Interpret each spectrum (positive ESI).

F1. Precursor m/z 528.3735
strong (>30%): 73.065 [C4H9O+] 145.086 [C7H13O3+]
medium (5-30%): 87.044 [C4H7O2+]
weak (<5%): 59.049 [C3H7O+] 85.064
C25H54NO10+; most likely C25H50O10 as [M+NH4]+. No structure assigned. RT = 15.6 min

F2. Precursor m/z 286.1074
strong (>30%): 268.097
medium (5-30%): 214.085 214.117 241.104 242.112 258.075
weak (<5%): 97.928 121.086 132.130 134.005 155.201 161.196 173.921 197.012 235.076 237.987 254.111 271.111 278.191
Candidate ion formulas, none certain: C16H16NO4+ (score 0.65, explains 23%). Top candidate: [M+H]+ of C16H15NO4. If C16H16NO4+: fragment formulas: 268.097 C16H14NO3+, 258.075 C14H12NO4+. Precursor loses H2O to 268.097, C2H4 to 258.075. RT = 15.6 min

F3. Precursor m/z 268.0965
strong (>30%): 268.097 [C16H14NO3+ precursor]
medium (5-30%): 212.107 [C14H14NO+]
weak (<5%): 184.112 [C13H14N+] 213.111 227.118 240.102 [C15H14NO2+]
Composition C16H14NO3+; not identified further. Likely class: Coumarins and derivatives. RT = 15.6 min.
Possible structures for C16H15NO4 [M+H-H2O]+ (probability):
  Coumarin 343, O=C(O)c1cc2cc3c4c(c2oc1=O)CCCN4CCC3 30%
  none of these 70%

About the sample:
Source given for the study: environmental samples
Instrument: Q Exactive
Preparation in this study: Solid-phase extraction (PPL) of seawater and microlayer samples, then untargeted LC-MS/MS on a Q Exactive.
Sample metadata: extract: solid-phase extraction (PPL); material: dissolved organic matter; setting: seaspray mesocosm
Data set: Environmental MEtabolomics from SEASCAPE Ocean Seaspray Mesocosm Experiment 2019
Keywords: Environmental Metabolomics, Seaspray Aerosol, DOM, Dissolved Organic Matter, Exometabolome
